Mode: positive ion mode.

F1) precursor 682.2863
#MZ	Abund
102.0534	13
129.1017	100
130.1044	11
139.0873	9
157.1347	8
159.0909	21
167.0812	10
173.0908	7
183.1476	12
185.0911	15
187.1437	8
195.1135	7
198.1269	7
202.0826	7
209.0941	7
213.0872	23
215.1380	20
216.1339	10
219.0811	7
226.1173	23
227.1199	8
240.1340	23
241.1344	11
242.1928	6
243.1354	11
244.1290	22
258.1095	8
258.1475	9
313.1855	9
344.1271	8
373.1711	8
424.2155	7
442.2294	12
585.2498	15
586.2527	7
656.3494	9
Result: By mass alone: 139.0873 C7H11N2O+, 102.0534 C4H8NO2+. Eluted at 4.4 min.

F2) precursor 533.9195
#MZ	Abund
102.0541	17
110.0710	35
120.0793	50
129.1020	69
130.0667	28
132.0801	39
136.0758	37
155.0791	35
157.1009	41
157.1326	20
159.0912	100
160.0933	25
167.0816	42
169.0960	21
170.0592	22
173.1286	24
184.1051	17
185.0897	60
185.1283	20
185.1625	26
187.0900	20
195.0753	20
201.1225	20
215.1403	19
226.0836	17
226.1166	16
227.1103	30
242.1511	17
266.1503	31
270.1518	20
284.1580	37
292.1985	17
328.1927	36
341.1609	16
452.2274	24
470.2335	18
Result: By mass alone: 157.1009 C12H13+, 102.0541 C4H8NO2+. Eluted at 4.5 min.

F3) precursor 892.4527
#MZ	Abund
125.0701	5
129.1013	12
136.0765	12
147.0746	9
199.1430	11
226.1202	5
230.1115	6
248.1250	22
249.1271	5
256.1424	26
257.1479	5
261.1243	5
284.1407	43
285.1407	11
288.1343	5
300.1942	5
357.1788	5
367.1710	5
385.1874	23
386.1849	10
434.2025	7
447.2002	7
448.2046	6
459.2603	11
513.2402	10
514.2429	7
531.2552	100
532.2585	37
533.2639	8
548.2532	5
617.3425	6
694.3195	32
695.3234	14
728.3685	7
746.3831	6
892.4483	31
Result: Likely CC(C)C(N)C(=O)NC(C(=O)NC(Cc1ccc(O)cc1)C(=O)N1CCCC1C(=O)NC(Cc1c[nH]c2ccccc12)C(=O)NC(C(=O)NC(CCC(N)=O)C(=O)O)C(C)O)C(C)C or a close isomer (C44H61N9O11, [M+H]+). Class: Polypeptides. Eluted at 4.5 min.
Peaks:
892.4483: C44H62N9O11+ (precursor)
256.1424: C15H18N3O+
199.1430: C10H19N2O2+
136.0765: C8H10NO+
129.1013: C6H13N2O+
125.0701: C6H9N2O+
Ranked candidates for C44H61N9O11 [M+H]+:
CC(C)C(N)C(=O)NC(C(=O)NC(Cc1ccc(O)cc1)C(=O)N1CCCC1C(=O)NC(Cc1c[nH]c2ccccc12)C(=O)NC(C(=O)NC(CCC(N)=O)C(=O)O)C(C)O)C(C)C 76%
none of these 24%

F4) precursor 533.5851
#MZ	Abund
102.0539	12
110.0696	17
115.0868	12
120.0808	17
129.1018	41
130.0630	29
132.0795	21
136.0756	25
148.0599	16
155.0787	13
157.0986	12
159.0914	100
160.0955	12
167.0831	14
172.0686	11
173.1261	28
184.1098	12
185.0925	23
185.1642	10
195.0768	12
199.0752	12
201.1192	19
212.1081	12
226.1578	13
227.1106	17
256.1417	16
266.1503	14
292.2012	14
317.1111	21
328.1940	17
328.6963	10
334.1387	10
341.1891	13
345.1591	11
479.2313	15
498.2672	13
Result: By mass alone: 120.0808 C8H10N+, 115.0868 C5H11N2O+, 102.0539 C4H8NO2+. Eluted at 4.5 min.

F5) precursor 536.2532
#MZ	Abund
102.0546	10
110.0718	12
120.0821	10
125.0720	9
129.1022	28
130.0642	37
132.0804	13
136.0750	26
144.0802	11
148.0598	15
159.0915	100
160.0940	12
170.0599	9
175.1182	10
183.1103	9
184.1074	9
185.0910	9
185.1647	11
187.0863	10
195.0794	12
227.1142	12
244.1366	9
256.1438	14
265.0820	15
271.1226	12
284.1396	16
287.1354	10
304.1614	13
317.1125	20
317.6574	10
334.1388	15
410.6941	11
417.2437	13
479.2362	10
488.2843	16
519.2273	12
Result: Neutral losses: NH3 to 519.2273. By mass alone: 132.0804 C9H10N+, 125.0720 C6H9N2O+, 102.0546 C4H8NO2+. Ranked ion formulas (unconfirmed): C25H38N5O6S+ (100% of fragment height). Eluted at 4.6 min.

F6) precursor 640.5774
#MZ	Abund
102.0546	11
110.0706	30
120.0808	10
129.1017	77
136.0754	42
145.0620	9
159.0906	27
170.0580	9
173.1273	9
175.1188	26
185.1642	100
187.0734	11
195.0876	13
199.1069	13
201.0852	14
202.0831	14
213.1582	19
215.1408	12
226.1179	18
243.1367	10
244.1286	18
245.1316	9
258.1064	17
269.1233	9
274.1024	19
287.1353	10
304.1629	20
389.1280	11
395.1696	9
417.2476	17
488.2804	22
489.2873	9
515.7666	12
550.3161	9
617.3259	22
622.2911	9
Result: By mass alone: 120.0808 C8H10N+, 102.0546 C4H8NO2+. Eluted at 4.6 min.

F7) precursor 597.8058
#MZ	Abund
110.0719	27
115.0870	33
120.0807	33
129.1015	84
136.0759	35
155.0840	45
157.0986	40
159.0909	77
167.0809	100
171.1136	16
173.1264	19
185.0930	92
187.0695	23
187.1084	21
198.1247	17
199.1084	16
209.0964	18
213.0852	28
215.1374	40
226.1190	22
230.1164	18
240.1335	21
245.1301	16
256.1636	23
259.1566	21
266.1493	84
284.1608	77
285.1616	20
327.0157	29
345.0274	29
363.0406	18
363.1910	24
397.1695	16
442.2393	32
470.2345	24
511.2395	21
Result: By mass alone: 120.0807 C8H10N+, 115.0870 C5H11N2O+. Eluted at 4.6 min.

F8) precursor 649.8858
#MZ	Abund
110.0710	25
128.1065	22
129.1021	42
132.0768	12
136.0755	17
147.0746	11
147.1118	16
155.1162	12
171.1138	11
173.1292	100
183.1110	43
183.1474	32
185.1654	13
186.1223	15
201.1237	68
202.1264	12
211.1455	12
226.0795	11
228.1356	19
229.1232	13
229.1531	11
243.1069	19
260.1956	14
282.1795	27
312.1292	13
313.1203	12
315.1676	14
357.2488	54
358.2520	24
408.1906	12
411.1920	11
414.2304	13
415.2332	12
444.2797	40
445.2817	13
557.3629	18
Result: By mass alone: 147.0746 C5H11N2O3+. Eluted at 4.6 min.

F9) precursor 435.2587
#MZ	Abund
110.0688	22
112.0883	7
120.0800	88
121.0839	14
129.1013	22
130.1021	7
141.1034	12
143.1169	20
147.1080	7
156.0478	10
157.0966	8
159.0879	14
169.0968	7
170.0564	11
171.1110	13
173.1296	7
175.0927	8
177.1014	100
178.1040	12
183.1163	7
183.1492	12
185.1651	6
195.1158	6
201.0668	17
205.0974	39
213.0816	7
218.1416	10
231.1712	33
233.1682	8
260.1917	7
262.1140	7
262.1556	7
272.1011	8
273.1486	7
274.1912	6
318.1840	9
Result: Likely formula C22H34N4O5 ([M+H]+, ion C22H35N4O5+). This scan alone may not settle the call. Eluted at 4.6 min.
Peaks:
274.1912: C16H24N3O+
273.1486: C17H21O3+
231.1712: C11H23N2O3+
205.0974: C11H13N2O2+
201.0668: C11H9N2O2+
195.1158: C15H15+
185.1651: C10H21N2O+
183.1492: C10H19N2O+
183.1163: C14H15+
177.1014: C10H13N2O+
173.1296: C8H17N2O2+
171.1110: C8H15N2O2+
170.0564: C6H8N3O3+
169.0968: C8H13N2O2+
159.0879: C5H11N4O2+
157.0966: C7H13N2O2+
143.1169: C7H15N2O+
129.1013: C6H13N2O+
120.0800: C8H10N+
Ranked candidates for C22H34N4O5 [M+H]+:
CC(C)CC(NC(=O)C(Cc1ccccc1)NC(=O)CN)C(=O)NC(C(=O)O)C(C)C (in silico) 16%
none of these 84%

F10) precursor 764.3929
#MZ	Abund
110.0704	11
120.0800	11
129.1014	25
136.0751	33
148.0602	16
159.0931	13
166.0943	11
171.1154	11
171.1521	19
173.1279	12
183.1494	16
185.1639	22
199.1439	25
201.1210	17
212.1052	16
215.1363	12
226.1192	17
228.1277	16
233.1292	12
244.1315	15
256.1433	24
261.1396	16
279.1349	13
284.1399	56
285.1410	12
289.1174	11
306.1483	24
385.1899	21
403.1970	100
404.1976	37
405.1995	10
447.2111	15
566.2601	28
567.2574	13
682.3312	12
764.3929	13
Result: Tentative composition C39H54N7O9+. Eluted at 4.7 min.
Peaks:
764.3929: C39H54N7O9+ (precursor)
682.3312: C37H44N7O6+
261.1396: C18H17N2+
256.1433: C15H18N3O+
233.1292: C13H17N2O2+
228.1277: C5H18N5O5+
212.1052: C14H14NO+
199.1439: C10H19N2O2+
185.1639: C10H21N2O+
183.1494: C10H19N2O+
173.1279: C8H17N2O2+
171.1154: C13H15+
136.0751: C8H10NO+
129.1014: C6H13N2O+
120.0800: C8H10N+
110.0704: C5H8N3+
Ranked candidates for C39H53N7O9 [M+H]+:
CC(C)C(N)C(=O)NC(C(=O)NC(Cc1ccc(O)cc1)C(=O)N1CCCC1C(=O)NC(Cc1c[nH]c2ccccc12)C(=O)NC(C(=O)O)C(C)O)C(C)C 40%
none of these 60%

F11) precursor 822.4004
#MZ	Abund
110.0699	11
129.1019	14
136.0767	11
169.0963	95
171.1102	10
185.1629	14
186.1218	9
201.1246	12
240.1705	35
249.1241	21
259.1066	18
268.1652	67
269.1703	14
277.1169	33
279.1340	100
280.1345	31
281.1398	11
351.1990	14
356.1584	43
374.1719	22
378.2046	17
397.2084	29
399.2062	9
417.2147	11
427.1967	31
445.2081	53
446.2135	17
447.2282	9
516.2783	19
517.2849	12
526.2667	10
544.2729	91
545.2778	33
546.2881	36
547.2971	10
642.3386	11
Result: Likely formula C41H55N7O11 ([M+H]+, ion C41H56N7O11+). Class: Carboxylic acids and derivatives. Eluted at 4.7 min.
Peaks:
642.3386: C35H44N7O5+
268.1652: C13H22N3O3+
259.1066: C14H15N2O3+
249.1241: C13H17N2O3+
240.1705: C12H22N3O2+
169.0963: C8H13N2O2+
136.0767: C8H10NO+
129.1019: C6H13N2O+
110.0699: C5H8N3+

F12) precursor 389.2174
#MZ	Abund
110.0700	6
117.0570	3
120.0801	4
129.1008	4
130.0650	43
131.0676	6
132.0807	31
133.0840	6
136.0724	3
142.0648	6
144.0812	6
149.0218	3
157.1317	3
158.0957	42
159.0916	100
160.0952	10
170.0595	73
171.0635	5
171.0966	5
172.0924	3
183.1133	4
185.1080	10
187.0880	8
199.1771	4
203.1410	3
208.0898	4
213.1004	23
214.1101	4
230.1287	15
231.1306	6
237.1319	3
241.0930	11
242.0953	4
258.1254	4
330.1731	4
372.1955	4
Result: [M+H]+ of C20H28N4O4; a weak lead is CC(C)CC(NC(=O)C(C)NC(=O)C(N)Cc1c[nH]c2ccccc12)C(=O)O or something close to it. Eluted at 4.7 min.
Peaks:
241.0930: C9H13N4O4+
230.1287: C13H16N3O+
213.1004: C13H13N2O+
185.1080: C12H13N2+
170.0595: C11H8NO+
159.0916: C10H11N2+
158.0957: C11H12N+
144.0812: C10H10N+
142.0648: C10H8N+
132.0807: C9H10N+
130.0650: C9H8N+
120.0801: C8H10N+
110.0700: C5H8N3+
Ranked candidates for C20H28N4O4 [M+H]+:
CC(C)CC(NC(=O)C(C)NC(=O)C(N)Cc1c[nH]c2ccccc12)C(=O)O 15%
CCC(C)C(NC(=O)C(C)NC(=O)C(N)Cc1c[nH]c2ccccc12)C(=O)O 8%
none of these 77%

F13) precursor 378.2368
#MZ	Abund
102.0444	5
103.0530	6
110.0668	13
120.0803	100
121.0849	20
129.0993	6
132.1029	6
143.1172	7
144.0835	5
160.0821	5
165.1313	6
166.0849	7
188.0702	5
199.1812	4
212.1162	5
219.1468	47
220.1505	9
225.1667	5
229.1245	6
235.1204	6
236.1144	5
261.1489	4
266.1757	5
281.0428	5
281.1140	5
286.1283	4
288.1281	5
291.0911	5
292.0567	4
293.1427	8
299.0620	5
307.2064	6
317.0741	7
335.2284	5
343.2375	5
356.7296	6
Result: Likely formula C20H31N3O4 ([M+H]+, ion C20H32N3O4+). Eluted at 4.7 min.
Peaks:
266.1757: C15H24NO3+
261.1489: C16H21O3+
219.1468: C13H19N2O+
199.1812: C11H23N2O+
188.0702: C11H10NO2+
166.0849: C9H12NO2+
143.1172: C7H15N2O+
132.1029: C6H14NO2+
120.0803: C8H10N+
103.0530: C8H7+
Ranked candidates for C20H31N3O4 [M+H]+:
Phe-Val-Leu, CC(C)CC(NC(=O)C(NC(=O)C(N)Cc1ccccc1)C(C)C)C(=O)O 17%
Phe-Val-Ile, CCC(C)C(NC(=O)C(NC(=O)C(N)Cc1ccccc1)C(C)C)C(=O)O 15%
Phe-Ile-Val, CCC(C)C(NC(=O)C(N)Cc1ccccc1)C(=O)NC(C(=O)O)C(C)C 7%
Val-Phe-Ile, CCC(C)C(NC(=O)C(Cc1ccccc1)NC(=O)C(N)C(C)C)C(=O)O 3%
none of these 58%

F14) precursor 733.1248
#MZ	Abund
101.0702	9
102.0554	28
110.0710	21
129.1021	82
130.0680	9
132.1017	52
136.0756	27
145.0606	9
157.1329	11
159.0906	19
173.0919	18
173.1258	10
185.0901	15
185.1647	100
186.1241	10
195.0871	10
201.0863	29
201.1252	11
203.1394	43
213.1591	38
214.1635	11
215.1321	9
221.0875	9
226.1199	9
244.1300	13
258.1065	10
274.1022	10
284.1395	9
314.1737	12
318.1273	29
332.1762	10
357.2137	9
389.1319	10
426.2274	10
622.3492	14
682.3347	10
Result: By mass alone: 102.0554 C4H8NO2+, 101.0702 C4H9N2O+. Eluted at 4.7 min.

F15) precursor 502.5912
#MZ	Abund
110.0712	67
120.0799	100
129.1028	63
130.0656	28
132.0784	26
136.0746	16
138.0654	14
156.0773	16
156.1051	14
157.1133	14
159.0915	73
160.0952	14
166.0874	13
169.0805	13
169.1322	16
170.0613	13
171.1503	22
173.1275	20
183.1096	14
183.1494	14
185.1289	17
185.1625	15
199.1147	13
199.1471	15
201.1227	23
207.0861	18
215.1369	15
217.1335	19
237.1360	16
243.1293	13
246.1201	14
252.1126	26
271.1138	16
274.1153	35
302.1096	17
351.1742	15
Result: By mass alone: 171.1503 C9H19N2O+, 130.0656 C9H8N+, 129.1028 C6H13N2O+. Eluted at 4.7 min.

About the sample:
Organism: Mus musculus
Instrument: maXis
Study design: Control mouse dataset with aqueous (A) and organic (B) extraction fractions of numbered samples, plus chow, stool, control and QC samples. Runs are triplicate injections of each sample.
Preparation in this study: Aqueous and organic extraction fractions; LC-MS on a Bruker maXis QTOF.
Extract: aqueous
Project: Mouse dataset
Keywords: Mouse
